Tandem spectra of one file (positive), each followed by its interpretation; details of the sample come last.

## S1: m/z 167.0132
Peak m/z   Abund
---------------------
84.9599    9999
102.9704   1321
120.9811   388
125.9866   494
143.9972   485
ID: Reads as inorganic or metal-containing ion. RT = 3.1 min

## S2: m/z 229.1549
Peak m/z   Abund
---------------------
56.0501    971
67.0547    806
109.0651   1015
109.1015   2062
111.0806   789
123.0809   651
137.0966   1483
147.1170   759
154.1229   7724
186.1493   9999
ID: Likely formula C11H20N2O3 ([M+H]+, ion C11H21N2O3+). RT = 3.1 min.
Peak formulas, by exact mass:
- 56.0501 C3H6N+
- 67.0547 C5H7+
- 109.0651 C7H9O+
- 109.1015 C8H13+
- 111.0806 C7H11O+
- 123.0809 C8H11O+
- 137.0966 C9H13O+ loss of C2H8N2O2
- 154.1229 C9H16NO+ loss of C2H5NO2
- 186.1493 C10H20NO2+ loss of HNCO
Possible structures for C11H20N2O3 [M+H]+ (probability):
- Desthiobiotin methyl ester, COC(=O)CCCCCC1NC(=O)NC1C: 0.30
- not listed: 0.70

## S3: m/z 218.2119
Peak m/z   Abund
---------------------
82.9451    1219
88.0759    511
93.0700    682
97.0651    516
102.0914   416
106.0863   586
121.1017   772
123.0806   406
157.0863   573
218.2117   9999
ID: Tentative composition C12H28NO2+. RT = 3.1 min

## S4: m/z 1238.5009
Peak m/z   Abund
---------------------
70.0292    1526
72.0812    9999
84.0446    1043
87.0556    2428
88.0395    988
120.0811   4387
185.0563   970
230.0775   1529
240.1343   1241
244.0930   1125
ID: Small ions: 120.0811 C8H10N+, 88.0395 C3H6NO2+, 87.0556 C3H7N2O+, 84.0446 C4H6NO+, 72.0812 C4H10N+, 70.0292 C3H4NO+. Often a marker: 120.0811 (phenylalanine immonium); isomers are possible. No formula scored well. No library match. RT = 3.2 min

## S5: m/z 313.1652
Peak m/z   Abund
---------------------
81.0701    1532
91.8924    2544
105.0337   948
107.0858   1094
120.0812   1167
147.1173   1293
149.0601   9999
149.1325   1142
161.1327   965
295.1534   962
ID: Tentative formulas, best first: C16H25O6+, score 0.82. The first would be C16H24O6 as [M+H]+. Assuming C16H25O6+: fragments: 161.1327 C12H17+, 149.1325 C11H17+, 149.0601 C9H9O2+, 147.1173 C11H15+, 107.0858 C8H11+, 105.0337 C7H5O+, 81.0701 C6H9+. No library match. RT = 3.2 min

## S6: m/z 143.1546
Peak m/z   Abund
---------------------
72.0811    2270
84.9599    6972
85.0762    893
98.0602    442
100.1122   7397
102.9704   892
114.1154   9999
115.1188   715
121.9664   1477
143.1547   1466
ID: Likely formula C8H18N2 ([M+H]+, ion C8H19N2+). RT = 3.2 min.
Peak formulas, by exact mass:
- 72.0811 C4H10N+ loss of C4H9N
- 85.0762 C4H9N2+ loss of C4H10
- 100.1122 C6H14N+ loss of C2H5N
- 143.1547 C8H19N2+ (precursor)

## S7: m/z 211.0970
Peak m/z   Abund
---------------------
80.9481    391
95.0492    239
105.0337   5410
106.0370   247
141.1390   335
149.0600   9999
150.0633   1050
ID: [M+H]+ of C11H14O4, probably 2-(2-Hydroxyethoxy)ethyl benzoate, O=C(OCCOCCO)c1ccccc1. Likely class: Benzene and substituted derivatives. RT = 3.2 min.
Peak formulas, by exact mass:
- 105.0337 C7H5O+ benzoyl
- 149.0600 C9H9O2+ (piece *CCOC(=O)c1ccccc1)
Possible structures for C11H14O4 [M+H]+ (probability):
- 2-(2-Hydroxyethoxy)ethyl benzoate, O=C(OCCOCCO)c1ccccc1: 0.75
- not listed: 0.25

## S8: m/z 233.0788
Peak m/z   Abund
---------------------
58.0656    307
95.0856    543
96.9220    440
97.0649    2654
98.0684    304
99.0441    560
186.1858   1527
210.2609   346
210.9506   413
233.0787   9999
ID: Likely formula C11H14O4 ([M+Na]+, ion C11H14NaO4+). This scan alone may not settle the call. RT = 3.2 min.
Peak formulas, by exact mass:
- 95.0856 C7H11+
- 97.0649 C6H9O+
- 99.0441 C5H7O2+
- 233.0787 C11H14NaO4+ (precursor)

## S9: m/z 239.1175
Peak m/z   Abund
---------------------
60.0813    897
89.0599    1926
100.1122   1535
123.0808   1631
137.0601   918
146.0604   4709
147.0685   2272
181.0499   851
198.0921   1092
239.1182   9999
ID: Likely formula C15H14N2O ([M+H]+, ion C15H15N2O+). This scan alone may not settle the call. RT = 3.3 min.
Peak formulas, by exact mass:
- 123.0808 C8H11O+
- 146.0604 C9H8NO+ loss of C6H7N
- 147.0685 C9H9NO+•
- 198.0921 C13H12NO+ loss of C2H3N
- 239.1182 C15H15N2O+ (precursor)

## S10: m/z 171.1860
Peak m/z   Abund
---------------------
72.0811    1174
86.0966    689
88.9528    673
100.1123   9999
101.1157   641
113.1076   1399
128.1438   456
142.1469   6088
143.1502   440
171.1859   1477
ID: Likely formula C10H22N2 ([M+H]+, ion C10H23N2+). RT = 3.3 min.
Peak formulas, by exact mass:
- 72.0811 C4H10N+ loss of C6H13N
- 86.0966 C5H12N+ loss of C5H11N
- 100.1123 C6H14N+ loss of C4H9N
- 113.1076 C6H13N2+ loss of C4H10
- 128.1438 C8H18N+ loss of C2H5N
- 171.1859 C10H23N2+ (precursor)
Possible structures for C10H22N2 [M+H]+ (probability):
- N,N,N',N'-tetraethylethene-1,2-diamine, CCN(C=CN(CC)CC)CC: 0.17
- not listed: 0.83

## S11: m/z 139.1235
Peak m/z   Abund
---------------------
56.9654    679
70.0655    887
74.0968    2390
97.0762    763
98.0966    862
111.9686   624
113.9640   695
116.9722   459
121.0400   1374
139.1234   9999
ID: Tentative composition C8H15N2+. This spectrum alone may not be enough to confirm it. RT = 3.3 min.
Peak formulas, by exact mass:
- 70.0655 C4H8N+ loss of C4H7N
- 74.0968 C4H12N+ loss of C4H3N
- 97.0762 C5H9N2+ loss of C3H6
- 98.0966 C6H12N+ loss of C2H3N
- 139.1234 C8H15N2+ (precursor)

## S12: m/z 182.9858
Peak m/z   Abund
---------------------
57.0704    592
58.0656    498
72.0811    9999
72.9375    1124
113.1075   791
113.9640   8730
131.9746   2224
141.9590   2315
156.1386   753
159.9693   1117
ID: Likely iron adduct ion: FeC5H7N2O2+. RT = 3.3 min

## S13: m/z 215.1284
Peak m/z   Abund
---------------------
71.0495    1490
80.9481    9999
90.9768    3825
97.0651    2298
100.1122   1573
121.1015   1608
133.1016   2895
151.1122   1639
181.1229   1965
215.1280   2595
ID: Tentative composition C11H19O4+. Much of the strong signal is not assigned to this ion. RT = 3.3 min

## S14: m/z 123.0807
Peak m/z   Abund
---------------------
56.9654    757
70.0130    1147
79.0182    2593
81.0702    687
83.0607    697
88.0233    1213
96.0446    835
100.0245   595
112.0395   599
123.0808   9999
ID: Likely formula C8H10O ([M+H]+, ion C8H11O+). RT = 3.4 min

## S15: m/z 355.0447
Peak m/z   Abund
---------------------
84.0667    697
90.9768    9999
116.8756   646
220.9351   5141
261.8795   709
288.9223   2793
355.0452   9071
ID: Reads as inorganic or metal-containing ion. RT = 3.4 min

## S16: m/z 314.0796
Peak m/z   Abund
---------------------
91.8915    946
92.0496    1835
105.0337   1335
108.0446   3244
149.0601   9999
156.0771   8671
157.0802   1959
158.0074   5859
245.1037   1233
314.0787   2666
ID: Small ions: 156.0771 C6H10N3O2+, 108.0446 C6H6NO+, 92.0496 C6H6N+. No formula scored well. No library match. RT = 3.4 min

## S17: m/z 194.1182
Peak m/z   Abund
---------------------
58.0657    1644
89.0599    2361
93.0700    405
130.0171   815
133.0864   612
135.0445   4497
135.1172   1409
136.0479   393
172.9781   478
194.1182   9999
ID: Tentative composition C11H16NO2+. RT = 3.4 min.
Peak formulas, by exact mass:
- 58.0657 C3H8N+
- 93.0700 C7H9+
- 135.0445 C8H7O2+ loss of C3H9N
- 135.1172 C10H15+ loss of CHNO2
- 194.1182 C11H16NO2+ (precursor)
Possible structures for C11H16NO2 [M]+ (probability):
- (3-carboxyphenyl)methyl-trimethylazanium, C[N+](C)(C)Cc1cccc(C(=O)O)c1: 0.39
- (4-carboxyphenyl)methyl-trimethylazanium, C[N+](C)(C)Cc1ccc(C(=O)O)cc1: 0.05
- not listed: 0.56

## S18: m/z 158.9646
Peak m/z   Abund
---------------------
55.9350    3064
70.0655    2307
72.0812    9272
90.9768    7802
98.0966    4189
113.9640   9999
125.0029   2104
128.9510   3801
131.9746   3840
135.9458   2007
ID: Reads as inorganic or metal-containing ion. RT = 3.4 min

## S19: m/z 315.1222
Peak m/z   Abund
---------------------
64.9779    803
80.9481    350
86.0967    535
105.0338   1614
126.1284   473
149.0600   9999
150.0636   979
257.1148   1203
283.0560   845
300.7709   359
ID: [M+H]+ of C18H18O5, probably Diethylene glycol dibenzoate, O=C(OCCOCCOC(=O)c1ccccc1)c1ccccc1. This scan alone may not settle the call. RT = 3.5 min.
Peak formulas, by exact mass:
- 105.0338 C7H5O+ benzoyl
- 149.0600 C9H9O2+ (piece *CCOC(=O)c1ccccc1)
Possible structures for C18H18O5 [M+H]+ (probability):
- Diethylene glycol dibenzoate, O=C(OCCOCCOC(=O)c1ccccc1)c1ccccc1: 0.78
- not listed: 0.22

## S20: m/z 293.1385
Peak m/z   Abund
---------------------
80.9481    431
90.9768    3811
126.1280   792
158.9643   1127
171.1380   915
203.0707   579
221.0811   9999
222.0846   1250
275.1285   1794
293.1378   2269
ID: Tentative composition C16H21O5+. RT = 3.5 min.
Peak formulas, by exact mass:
- 203.0707 C12H11O3+ loss of C4H10O2
- 221.0811 C12H13O4+ loss of C4H8O
- 275.1285 C16H19O4+ loss of H2O
- 293.1378 C16H21O5+ (precursor)
Possible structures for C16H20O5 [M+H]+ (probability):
- Coriandrone B, COc1cc2c(c3c1CC(O)C(C)(C)O3)C(=O)OC(C)C2: 0.10
- Coriandrone A, COc1cc2c(c3c1CC(C(C)(C)O)O3)C(=O)OC(C)C2: 0.04
- not listed: 0.86

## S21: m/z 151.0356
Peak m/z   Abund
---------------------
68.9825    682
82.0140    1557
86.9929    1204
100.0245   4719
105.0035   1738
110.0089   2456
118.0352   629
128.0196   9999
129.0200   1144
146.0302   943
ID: Likely magnesium adduct ion: MgC5H7N2O2+. RT = 3.5 min

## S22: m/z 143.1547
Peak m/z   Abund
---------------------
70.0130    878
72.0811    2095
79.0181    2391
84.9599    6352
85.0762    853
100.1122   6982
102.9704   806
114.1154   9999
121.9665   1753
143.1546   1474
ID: Likely formula C8H18N2 ([M+H]+, ion C8H19N2+). RT = 3.6 min.
Peak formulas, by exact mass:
- 72.0811 C4H10N+ loss of C4H9N
- 85.0762 C4H9N2+ loss of C4H10
- 100.1122 C6H14N+ loss of C2H5N
- 143.1546 C8H19N2+ (precursor)

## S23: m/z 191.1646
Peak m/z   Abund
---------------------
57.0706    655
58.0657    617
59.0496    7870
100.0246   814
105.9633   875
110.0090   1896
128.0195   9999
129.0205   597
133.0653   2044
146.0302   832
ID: Likely formula C10H22O3 ([M+H]+, ion C10H23O3+). Much of the strong signal is not assigned to this ion. RT = 3.6 min

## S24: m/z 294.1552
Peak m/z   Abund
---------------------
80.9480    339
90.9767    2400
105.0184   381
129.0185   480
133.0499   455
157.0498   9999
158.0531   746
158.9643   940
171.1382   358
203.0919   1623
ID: [M+NH4]+ of C12H20O7, probably Triethyl citrate, CCOC(=O)CC(O)(CC(=O)OCC)C(=O)OCC. RT = 3.7 min.
Peak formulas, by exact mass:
- 129.0185 C5H5O4+
- 133.0499 C5H9O4+
- 157.0498 C7H9O4+
- 203.0919 C9H15O5+ loss of C3H9NO2
Possible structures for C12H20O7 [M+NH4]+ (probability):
- Triethyl citrate, CCOC(=O)CC(O)(CC(=O)OCC)C(=O)OCC: 0.89
- not listed: 0.11

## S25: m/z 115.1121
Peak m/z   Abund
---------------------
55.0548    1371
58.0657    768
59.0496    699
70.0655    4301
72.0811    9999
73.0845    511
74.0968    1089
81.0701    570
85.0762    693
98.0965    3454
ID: Small ions: 85.0762 C4H9N2+, 74.0968 C4H12N+, 72.0811 C4H10N+, 70.0655 C4H8N+, 59.0496 C3H7O+, 58.0657 C3H8N+, 55.0548 C4H7+. Often a marker: 70.0655 (proline immonium); isomers are possible. No formula scored well. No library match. RT = 3.7 min

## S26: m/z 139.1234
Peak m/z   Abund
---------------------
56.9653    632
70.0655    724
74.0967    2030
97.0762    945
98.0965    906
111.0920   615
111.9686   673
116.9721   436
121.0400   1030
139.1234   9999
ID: Tentative composition C8H15N2+. This spectrum alone may not be enough to confirm it. RT = 3.7 min.
Peak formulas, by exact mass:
- 70.0655 C4H8N+ loss of C4H7N
- 74.0967 C4H12N+ loss of C4H3N
- 97.0762 C5H9N2+ loss of C3H6
- 98.0965 C6H12N+ loss of C2H3N
- 111.0920 C6H11N2+ loss of C2H4
- 139.1234 C8H15N2+ (precursor)

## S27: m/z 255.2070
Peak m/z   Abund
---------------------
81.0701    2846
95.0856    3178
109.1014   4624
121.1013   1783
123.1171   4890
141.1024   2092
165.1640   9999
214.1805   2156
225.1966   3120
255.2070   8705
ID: Tentative composition C14H27N2O2+. RT = 3.7 min.
Peak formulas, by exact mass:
- 81.0701 C6H9+
- 95.0856 C7H11+
- 109.1014 C8H13+
- 121.1013 C9H13+
- 123.1171 C9H15+
- 141.1024 C7H13N2O+
- 165.1640 C12H21+ loss of C2H6N2O2
- 214.1805 C12H24NO2+ loss of C2H3N
- 225.1966 C13H25N2O+ loss of CH2O
- 255.2070 C14H27N2O2+ (precursor)

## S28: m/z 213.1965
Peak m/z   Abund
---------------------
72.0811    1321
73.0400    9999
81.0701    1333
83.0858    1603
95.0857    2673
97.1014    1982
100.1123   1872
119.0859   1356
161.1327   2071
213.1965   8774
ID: Likely formula C12H24N2O ([M+H]+, ion C12H25N2O+). RT = 3.7 min.
Peak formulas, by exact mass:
- 72.0811 C4H10N+
- 73.0400 C2H5N2O+
- 81.0701 C6H9+
- 83.0858 C6H11+
- 95.0857 C7H11+
- 97.1014 C7H13+
- 100.1123 C6H14N+
- 213.1965 C12H25N2O+ (precursor)

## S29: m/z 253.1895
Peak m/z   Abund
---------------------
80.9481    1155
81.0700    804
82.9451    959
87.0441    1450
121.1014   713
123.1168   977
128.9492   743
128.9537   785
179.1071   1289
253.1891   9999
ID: Ion formula C12H26N2NaO2+; adduct and structure open. This ion alone may not settle the call. RT = 3.7 min

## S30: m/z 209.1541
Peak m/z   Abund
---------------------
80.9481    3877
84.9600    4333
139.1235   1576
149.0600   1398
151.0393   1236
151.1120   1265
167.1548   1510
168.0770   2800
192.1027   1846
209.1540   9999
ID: Tentative composition C13H21O2+. Much of the strong signal is not assigned to this ion. RT = 3.7 min

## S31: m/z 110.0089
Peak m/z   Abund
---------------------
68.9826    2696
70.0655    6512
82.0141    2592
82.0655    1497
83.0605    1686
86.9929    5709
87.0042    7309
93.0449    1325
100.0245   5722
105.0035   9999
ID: Likely magnesium adduct ion: MgC3H4NO2+. RT = 3.8 min

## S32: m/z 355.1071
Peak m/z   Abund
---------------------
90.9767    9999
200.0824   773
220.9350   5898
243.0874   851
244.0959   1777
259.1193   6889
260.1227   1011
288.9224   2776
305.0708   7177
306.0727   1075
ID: Ion formula C14H19N4O5S+; adduct and structure open. This scan alone may not settle the call. Much of the strong signal is not assigned to this ion. RT = 3.8 min

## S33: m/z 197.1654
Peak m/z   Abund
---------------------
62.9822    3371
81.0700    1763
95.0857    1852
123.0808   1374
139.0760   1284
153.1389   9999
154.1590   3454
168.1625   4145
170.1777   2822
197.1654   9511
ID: Tentative composition C11H21N2O+. RT = 3.8 min.
Peak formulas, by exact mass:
- 81.0700 C6H9+
- 95.0857 C7H11+
- 123.0808 C8H11O+ loss of C3H10N2
- 153.1389 C9H17N2+ loss of C2H4O
- 154.1590 C10H20N+ loss of HNCO
- 197.1654 C11H21N2O+ (precursor)
Possible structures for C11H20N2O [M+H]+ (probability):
- CC(C)=CCCC(C)=CCNC(N)=O (in silico): 0.10
- not listed: 0.90

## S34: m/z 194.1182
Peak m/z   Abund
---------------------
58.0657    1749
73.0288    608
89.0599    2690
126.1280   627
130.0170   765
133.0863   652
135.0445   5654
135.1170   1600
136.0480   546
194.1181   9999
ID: Tentative composition C11H16NO2+. RT = 3.8 min.
Peak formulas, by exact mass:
- 58.0657 C3H8N+
- 73.0288 C3H5O2+
- 135.0445 C8H7O2+ loss of C3H9N
- 135.1170 C10H15+ loss of CHNO2
- 194.1181 C11H16NO2+ (precursor)
Possible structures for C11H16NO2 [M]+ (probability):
- (3-carboxyphenyl)methyl-trimethylazanium, C[N+](C)(C)Cc1cccc(C(=O)O)c1: 0.39
- (4-carboxyphenyl)methyl-trimethylazanium, C[N+](C)(C)Cc1ccc(C(=O)O)cc1: 0.05
- not listed: 0.56

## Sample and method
Sample origin: Homo sapiens
MS platform: Q Exactive
Run details: material: serum
Dataset: U19 T1000 Serum Untargeted Metabolomics
